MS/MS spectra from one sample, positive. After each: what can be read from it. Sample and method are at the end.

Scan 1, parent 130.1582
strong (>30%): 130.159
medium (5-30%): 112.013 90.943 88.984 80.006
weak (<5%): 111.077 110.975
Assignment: Composition C8H20N+; not identified further. This scan alone may not settle the call. Retention time: 209 s.

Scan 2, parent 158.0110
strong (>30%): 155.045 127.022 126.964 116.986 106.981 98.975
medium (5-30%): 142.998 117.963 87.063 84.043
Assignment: Composition C2H8NO5S+; not identified further. This ion alone may not settle the call. Retention time: 383 s.

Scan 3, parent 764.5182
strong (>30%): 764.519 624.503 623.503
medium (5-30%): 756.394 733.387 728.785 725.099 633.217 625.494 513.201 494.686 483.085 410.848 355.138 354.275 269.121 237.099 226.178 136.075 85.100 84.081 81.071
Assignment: Best ion formula, uncertain: C43H75NO8P+. Likely class: Glycerophospholipids. (p = 0.75). Retention time: 419 s.
Fragment ions: 84.081 C5H10N+; 136.075 C8H10NO+; 226.178 C13H24NO2+; 354.275 C17H41NO4P+; 623.503 C41H67O4+; 625.494 C37H70O5P+; 764.519 C43H75NO8P+ (precursor)

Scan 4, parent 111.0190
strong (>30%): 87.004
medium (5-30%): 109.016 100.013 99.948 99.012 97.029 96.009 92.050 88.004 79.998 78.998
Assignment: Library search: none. Formula: undetermined. Retention time: 420 s.

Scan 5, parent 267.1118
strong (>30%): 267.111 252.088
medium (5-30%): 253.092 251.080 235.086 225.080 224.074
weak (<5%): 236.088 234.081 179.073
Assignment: Tentatively 1,4-bis(methylamino)anthracene-9,10-dione, CNc1ccc(NC)c2c1C(=O)c1ccccc1C2=O or a related isomer (C16H14N2O2, [M+H]+). (p = 0.51). Retention time: 455 s.
Fragment ions: 235.086 C15H11N2O+; 251.080 C15H11N2O2+; 252.088 C15H12N2O2+•; 267.111 C16H15N2O2+ (precursor)
Possible structures for C16H14N2O2 [M+H]+ (probability): 37% 1,4-bis(methylamino)anthracene-9,10-dione, CNc1ccc(NC)c2c1C(=O)c1ccccc1C2=O; 4% 1-amino-2-methyl-4-(methylamino)anthracene-9,10-dione, CNc1cc(C)c(N)c2c1C(=O)c1ccccc1C2=O; 3% 1,8-bis(methylamino)anthracene-9,10-dione, CNc1cccc2c1C(=O)c1c(NC)cccc1C2=O; 3% 1,5-bis(methylamino)anthracene-9,10-dione, CNc1cccc2c1C(=O)c1cccc(NC)c1C2=O; 53% not listed

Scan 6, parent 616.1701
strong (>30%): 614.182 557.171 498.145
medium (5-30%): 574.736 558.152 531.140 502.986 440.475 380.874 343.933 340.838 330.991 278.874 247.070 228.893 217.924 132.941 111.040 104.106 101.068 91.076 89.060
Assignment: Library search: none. Formula: undetermined. Retention time: 459 s.

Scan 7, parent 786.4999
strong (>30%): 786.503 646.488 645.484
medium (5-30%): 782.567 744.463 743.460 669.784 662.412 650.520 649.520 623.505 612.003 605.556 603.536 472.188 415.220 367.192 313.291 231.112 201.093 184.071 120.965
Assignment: Best ion formula, uncertain: C43H74NNaO8P+. This ion alone may not settle the call. Retention time: 479 s.

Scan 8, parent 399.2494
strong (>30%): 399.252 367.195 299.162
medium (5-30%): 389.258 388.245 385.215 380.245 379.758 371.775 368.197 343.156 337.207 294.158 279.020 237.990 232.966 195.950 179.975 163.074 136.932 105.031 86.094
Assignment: Best ion formula, uncertain: C18H40O7P+. This scan alone may not settle the call. Retention time: 528 s.

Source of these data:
Source: Mus musculus
Mass spectrometer: maXis
This injection: health: autism spectrum disorder model
Data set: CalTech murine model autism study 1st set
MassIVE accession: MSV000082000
